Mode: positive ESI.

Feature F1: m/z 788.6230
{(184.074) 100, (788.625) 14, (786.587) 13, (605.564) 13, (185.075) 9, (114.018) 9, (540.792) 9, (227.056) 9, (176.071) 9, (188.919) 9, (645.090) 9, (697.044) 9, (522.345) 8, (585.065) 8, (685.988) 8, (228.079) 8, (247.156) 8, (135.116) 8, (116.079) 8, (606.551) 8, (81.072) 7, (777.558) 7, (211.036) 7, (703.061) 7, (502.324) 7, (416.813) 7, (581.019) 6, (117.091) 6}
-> Probably PC 36:1, C44H86NO8P, as [M+H]+. A better scan would help confirm this. RT 391 s.
Assigned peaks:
  114.018 C4H4NO3+
  117.091 C6H13O2+
  135.116 C10H15+
  176.071 C10H10NO2+
  502.324 C26H49NO6P+
  606.551 C35H77NO4P+

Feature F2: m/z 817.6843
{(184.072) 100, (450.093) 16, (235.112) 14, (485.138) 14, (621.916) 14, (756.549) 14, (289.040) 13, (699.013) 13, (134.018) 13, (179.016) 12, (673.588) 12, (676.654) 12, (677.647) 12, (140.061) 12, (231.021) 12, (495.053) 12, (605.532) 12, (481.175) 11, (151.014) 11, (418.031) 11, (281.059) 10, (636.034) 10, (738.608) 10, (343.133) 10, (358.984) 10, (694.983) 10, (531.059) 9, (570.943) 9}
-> Tentative composition C46H94N2O7P+. A better scan would help confirm this. RT 404 s.

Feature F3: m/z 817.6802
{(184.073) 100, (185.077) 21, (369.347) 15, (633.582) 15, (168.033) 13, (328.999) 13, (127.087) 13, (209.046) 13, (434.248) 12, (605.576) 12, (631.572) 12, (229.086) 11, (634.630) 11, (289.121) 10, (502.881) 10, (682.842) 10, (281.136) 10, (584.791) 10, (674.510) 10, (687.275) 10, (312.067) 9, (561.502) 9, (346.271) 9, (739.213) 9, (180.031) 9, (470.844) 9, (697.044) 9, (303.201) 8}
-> A weak lead: PC O-38:2, C46H90NO7P, [M+NH4]+. RT 410 s.
Assigned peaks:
  127.087 C6H11N2O+
  229.086 C14H13O3+
  633.582 C41H77O4+
  634.630 C45H80N+
  674.510 C37H73NO7P+

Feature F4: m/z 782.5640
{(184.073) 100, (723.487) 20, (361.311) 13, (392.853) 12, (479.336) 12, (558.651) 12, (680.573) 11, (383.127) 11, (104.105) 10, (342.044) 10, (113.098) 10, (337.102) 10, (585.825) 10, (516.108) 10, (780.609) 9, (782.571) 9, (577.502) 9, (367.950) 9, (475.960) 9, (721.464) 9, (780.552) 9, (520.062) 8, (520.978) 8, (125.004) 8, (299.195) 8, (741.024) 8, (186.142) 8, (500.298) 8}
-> A weak lead: PC 36:4, C44H80NO8P, [M+H]+. A better scan would help confirm this. RT 412 s.
Assigned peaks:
  299.195 C13H32O5P+
  361.311 C24H41O2+
  680.573 C41H79NO4P+
  723.487 C41H72O8P+ loss of C3H9N
  782.571 C44H81NO8P+ precursor

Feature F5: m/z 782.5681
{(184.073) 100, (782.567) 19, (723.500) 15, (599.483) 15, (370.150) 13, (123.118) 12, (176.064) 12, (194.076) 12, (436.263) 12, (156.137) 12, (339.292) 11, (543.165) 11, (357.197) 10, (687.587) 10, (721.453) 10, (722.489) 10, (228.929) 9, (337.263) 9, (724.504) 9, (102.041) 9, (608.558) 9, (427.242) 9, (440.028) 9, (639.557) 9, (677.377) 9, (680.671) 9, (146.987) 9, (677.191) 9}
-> Probably PC 36:4, C44H80NO8P, as [M+H]+. RT 417 s.
Assigned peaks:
  123.118 C9H15+
  156.137 C9H18NO+
  436.263 C24H39NO4P+
  608.558 C38H74NO4+
  687.587 C44H79O5+ loss of H2NO3P
  782.567 C44H81NO8P+ precursor

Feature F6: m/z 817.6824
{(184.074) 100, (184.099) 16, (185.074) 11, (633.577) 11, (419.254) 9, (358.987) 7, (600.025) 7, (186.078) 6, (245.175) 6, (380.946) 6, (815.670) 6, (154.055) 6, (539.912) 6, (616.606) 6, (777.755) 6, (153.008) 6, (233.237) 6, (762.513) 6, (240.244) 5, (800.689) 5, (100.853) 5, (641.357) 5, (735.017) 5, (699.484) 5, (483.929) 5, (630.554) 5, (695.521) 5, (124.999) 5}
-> A weak lead: PC O-38:2, C46H90NO7P, [M+NH4]+. A better scan would help confirm this. RT 442 s.
Assigned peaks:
  124.999 C2H6O4P+
  245.175 C13H25O4+
  630.554 C37H77NO4P+

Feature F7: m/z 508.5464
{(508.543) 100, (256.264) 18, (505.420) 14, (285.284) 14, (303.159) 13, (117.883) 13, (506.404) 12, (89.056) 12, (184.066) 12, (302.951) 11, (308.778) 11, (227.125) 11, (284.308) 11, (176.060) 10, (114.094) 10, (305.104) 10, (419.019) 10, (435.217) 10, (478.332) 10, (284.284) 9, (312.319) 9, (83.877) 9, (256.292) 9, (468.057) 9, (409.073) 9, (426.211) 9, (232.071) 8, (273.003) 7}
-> Tentative composition C34H70NO+. A better scan would help confirm this. RT 509 s.

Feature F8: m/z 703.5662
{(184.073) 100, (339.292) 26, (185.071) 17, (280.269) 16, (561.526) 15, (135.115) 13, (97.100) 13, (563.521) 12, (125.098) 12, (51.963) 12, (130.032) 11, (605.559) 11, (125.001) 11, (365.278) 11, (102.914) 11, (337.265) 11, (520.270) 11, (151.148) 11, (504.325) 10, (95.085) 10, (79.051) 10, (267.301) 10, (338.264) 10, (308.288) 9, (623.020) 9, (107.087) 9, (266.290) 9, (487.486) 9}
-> Small ions: 151.148 C11H19+, 97.100 C7H13+. RT 517 s.

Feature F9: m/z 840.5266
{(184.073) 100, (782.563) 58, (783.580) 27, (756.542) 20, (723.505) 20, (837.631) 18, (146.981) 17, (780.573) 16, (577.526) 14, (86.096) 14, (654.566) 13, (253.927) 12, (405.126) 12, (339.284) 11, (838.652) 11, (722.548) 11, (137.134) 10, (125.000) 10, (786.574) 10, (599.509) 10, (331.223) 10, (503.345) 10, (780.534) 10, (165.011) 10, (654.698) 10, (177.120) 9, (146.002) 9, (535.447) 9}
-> Small ions: 86.096 C5H12N+. RT 524 s.

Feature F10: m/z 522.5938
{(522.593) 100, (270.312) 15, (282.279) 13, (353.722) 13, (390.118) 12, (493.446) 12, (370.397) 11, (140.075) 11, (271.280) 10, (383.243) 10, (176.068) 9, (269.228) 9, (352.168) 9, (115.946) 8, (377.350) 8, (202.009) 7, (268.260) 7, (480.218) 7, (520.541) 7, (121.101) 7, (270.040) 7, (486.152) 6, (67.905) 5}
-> Tentative composition C36H76N+. A better scan would help confirm this. RT 534 s.

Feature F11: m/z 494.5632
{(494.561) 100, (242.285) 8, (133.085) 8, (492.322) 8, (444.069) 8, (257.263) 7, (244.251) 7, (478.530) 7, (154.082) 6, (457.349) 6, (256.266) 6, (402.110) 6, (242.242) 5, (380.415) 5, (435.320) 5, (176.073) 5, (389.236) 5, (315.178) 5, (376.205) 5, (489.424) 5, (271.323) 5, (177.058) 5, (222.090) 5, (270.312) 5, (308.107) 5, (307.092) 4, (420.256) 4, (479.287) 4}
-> Tentative composition C34H72N+. A better scan would help confirm this. RT 539 s.

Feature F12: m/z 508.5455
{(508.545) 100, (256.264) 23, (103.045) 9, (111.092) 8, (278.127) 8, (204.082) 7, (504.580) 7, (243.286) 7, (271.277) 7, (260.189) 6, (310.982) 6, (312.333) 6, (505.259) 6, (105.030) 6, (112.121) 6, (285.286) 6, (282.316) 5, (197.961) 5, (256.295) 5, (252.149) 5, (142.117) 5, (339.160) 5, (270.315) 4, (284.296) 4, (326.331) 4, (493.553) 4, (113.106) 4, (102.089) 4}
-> Tentative composition C34H70NO+. RT 540 s.

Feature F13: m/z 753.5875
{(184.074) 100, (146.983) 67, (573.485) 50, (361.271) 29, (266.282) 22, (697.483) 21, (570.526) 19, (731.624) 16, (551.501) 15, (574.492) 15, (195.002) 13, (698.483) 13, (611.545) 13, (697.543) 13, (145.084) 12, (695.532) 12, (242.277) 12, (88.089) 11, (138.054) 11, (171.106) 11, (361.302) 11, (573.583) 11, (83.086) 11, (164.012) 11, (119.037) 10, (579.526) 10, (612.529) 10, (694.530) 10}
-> Tentative composition C43H82N2O6P+. A better scan would help confirm this. RT 544 s.
Assigned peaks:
  83.086 C6H11+
  138.054 C7H8NO2+
  146.983 C4H4O4P+
  266.282 C18H36N+
  695.532 C41H76O6P+ loss of C2H6N2

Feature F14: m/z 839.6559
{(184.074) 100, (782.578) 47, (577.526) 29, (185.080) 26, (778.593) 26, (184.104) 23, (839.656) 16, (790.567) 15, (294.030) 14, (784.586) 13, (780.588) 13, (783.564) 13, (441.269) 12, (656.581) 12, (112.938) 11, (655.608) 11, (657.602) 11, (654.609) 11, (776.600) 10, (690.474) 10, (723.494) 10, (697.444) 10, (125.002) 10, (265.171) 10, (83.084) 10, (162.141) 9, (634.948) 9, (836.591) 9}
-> Tentative composition C48H92N2O7P+. A better scan would help confirm this. RT 544 s.

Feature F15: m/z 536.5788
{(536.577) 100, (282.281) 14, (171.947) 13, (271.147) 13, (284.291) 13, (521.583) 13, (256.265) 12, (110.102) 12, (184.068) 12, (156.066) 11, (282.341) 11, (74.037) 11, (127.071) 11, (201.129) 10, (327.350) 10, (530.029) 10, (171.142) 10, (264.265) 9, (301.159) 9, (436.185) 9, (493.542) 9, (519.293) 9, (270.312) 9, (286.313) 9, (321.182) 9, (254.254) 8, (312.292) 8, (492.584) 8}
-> Tentative composition C36H74NO+. A better scan would help confirm this. RT 559 s.

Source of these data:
Mass spectrometer: maXis
Run type: blank
Title: 3D WinCF Tubes
